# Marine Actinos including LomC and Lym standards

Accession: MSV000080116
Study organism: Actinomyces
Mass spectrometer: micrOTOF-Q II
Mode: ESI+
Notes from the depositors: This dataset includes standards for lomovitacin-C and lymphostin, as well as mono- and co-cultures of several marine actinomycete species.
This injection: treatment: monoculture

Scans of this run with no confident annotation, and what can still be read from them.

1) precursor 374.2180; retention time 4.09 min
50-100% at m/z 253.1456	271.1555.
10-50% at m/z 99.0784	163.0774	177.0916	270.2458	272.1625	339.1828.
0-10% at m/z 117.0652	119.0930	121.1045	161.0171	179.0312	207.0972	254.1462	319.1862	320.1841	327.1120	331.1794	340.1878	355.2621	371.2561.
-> Candidate ion formulas, none certain: C18H32NO7+, score 0.31.

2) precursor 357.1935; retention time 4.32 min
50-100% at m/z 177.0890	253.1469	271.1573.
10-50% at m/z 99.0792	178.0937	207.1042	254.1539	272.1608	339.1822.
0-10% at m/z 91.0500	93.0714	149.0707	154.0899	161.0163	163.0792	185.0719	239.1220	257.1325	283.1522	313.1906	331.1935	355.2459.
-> Losses from the precursor: H2O to 339.1822. Small ions: 93.0714 C7H9+.

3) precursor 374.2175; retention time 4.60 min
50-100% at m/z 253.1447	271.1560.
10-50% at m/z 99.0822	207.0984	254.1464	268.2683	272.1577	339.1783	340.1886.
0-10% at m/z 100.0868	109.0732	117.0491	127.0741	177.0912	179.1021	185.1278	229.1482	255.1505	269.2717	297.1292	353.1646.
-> Losses from the precursor: H2O + NH3 to 339.1783. Small ions: 99.0822 C6H11O+.

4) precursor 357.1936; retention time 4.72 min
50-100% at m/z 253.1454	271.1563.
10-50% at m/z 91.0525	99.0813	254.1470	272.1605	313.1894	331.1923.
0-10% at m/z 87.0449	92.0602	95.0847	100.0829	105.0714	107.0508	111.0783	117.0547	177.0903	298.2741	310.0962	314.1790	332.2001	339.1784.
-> Candidate ion formulas, none certain: C19H25N4O3+, score 0.25.

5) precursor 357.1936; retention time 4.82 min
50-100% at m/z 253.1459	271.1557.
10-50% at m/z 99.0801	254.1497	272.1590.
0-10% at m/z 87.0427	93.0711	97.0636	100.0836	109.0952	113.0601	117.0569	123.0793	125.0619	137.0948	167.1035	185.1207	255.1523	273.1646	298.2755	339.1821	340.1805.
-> Candidate ion formulas, none certain: C17H30N2O4P+, score 0.32.

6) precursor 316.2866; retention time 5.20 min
50-100% at m/z 255.2339 [C16H31O2+ loss of C2H7NO].
10-50% at m/z 106.0841	256.2355.
0-10% at m/z 88.0755	95.0871	109.1061	116.0725	121.1155	147.0879	163.0647	177.0868	187.1066	225.0428	257.2406	296.2351	298.2717 [C18H36NO2+ loss of H2O]	313.2233	314.2532	316.2827 [C18H38NO3+ (precursor)].
-> Tentative composition C18H38NO3+.

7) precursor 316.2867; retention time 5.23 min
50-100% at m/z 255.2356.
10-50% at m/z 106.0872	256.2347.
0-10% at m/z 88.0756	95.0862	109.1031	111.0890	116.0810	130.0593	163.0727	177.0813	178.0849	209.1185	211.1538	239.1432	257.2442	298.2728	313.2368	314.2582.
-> Small ions: 106.0872 C4H12NO2+, 88.0756 C4H10NO+.

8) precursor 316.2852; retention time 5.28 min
50-100% at m/z 106.0858 [C4H12NO2+]	255.2348 [C16H31O2+ loss of C2H7NO].
10-50% at m/z 95.0837	256.2360	298.2771 [C18H36NO2+ loss of H2O]	313.2257	316.2899.
0-10% at m/z 88.0773 [C4H10NO+]	107.0879	109.1025	116.0716 [C5H10NO2+]	119.0887	123.0954	134.0802	163.0723	177.0888	207.0890	239.1248	254.1418	254.2435	299.2697	314.2412.
-> Likely N,N-bis(2-hydroxyethyl)tetradecanamide, CCCCCCCCCCCCCC(=O)N(CCO)CCO or a close isomer (C18H37NO3, [M+H]+).
Candidates for C18H37NO3 [M+H]+, with the chance of each: 73% N,N-bis(2-hydroxyethyl)tetradecanamide, CCCCCCCCCCCCCC(=O)N(CCO)CCO; 27% something else

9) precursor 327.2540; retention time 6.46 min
50-100% at m/z 95.0863 [C7H11+]	109.1007 [C8H13+]	235.2454.
10-50% at m/z 93.0717 [C7H9+]	97.1017 [C7H13+]	107.0848 [C8H11+]	113.0592 [C6H9O2+]	119.0844 [C9H11+]	123.1103	236.2541	245.2266 [C18H29+ loss of CH6O4]	253.2591	263.2412	281.2480 [C18H33O2+ loss of CH2O2]	282.2437	308.3007.
0-10% at m/z 111.0779	135.1161 [C10H15+]	147.1136	207.2124 [C15H27+]	247.2485	254.2525.
-> C19H35O4+; most likely C19H34O4 as [M+H]+. No structure assigned.

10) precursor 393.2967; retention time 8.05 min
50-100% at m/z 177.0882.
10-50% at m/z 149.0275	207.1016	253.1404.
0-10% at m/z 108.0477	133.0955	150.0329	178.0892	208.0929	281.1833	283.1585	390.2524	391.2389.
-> Candidate ion formulas, none certain: C19H41N2O6+, score 0.09. Small ions: 133.0955 C5H13N2O2+.

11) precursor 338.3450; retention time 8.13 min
50-100% at m/z 303.3057 [C22H39+ loss of H2O + NH3]	321.3154 [C22H41O+ loss of NH3]	338.3419 [C22H44NO+ (precursor)].
10-50% at m/z 93.0692 [C7H9+]	95.0835	100.0776 [C5H10NO+]	107.0858 [C8H11+]	114.0944	121.1022 [C9H13+]	135.1175 [C10H15+]	296.3280 [C20H42N+ loss of C2H2O]	304.3098	322.3182.
0-10% at m/z 97.0902	109.1000 [C8H13+]	111.0876	247.2426	251.2341	261.2603 [C19H33+ loss of C3H11NO]	268.2665 [C17H34NO+ loss of C5H10]	282.2825 [C18H36NO+ loss of C4H8]	320.3320 [C22H42N+ loss of H2O].
-> Tentatively the lipid FA 22:1 amide (C22H43NO, [M+H]+).

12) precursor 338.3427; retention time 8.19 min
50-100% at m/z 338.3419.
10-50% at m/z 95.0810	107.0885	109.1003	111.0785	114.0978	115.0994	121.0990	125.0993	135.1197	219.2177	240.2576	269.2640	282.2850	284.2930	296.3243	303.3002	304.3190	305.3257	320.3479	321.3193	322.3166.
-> Composition C22H44NO+; not identified further. This scan alone may not settle the call. Much of the strong signal is not assigned to this ion.

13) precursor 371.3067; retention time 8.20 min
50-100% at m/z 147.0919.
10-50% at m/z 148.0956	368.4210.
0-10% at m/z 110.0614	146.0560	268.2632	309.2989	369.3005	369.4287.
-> Candidate ion formulas, none certain: C24H39N2O+, score 0.18.

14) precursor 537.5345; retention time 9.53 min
50-100% at m/z 282.2826 [C18H36NO+].
10-50% at m/z 281.2995	283.2856	299.3094 [C18H39N2O+].
0-10% at m/z 254.2516	284.2879	300.3117	310.3128.
-> [M+H]+ of C34H68N2O2; a weak lead is N-[2-(hexadecanoylamino)ethyl]hexadecanamide, CCCCCCCCCCCCCCCC(=O)NCCNC(=O)CCCCCCCCCCCCCCC or something close to it.
Candidates for C34H68N2O2 [M+H]+, with the chance of each: 68% N-[2-(hexadecanoylamino)ethyl]hexadecanamide, CCCCCCCCCCCCCCCC(=O)NCCNC(=O)CCCCCCCCCCCCCCC; 32% something else

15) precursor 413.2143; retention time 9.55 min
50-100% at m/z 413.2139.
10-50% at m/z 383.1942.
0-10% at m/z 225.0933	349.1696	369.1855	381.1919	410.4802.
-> Tentative composition C15H30N6NaO6+.

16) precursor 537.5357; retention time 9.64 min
50-100% at m/z 282.2815 [C18H36NO+].
10-50% at m/z 281.2989	283.2831	299.3070 [C18H39N2O+].
0-10% at m/z 254.2543	284.2862	300.3120	310.3163.
-> [M+H]+ of C34H68N2O2; a weak lead is N-[2-(hexadecanoylamino)ethyl]hexadecanamide, CCCCCCCCCCCCCCCC(=O)NCCNC(=O)CCCCCCCCCCCCCCC or something close to it.
Candidates for C34H68N2O2 [M+H]+, with the chance of each: 68% N-[2-(hexadecanoylamino)ethyl]hexadecanamide, CCCCCCCCCCCCCCCC(=O)NCCNC(=O)CCCCCCCCCCCCCCC; 32% something else

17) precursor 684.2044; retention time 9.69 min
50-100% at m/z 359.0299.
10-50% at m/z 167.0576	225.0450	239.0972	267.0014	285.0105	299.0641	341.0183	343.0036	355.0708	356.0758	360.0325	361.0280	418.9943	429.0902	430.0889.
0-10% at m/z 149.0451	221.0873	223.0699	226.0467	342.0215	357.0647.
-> Likely siloxane background ion.

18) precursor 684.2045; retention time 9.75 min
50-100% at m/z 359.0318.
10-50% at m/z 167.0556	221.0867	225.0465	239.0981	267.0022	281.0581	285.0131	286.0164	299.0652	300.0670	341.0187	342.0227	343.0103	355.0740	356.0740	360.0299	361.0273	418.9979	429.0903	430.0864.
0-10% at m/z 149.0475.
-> Likely siloxane background ion.
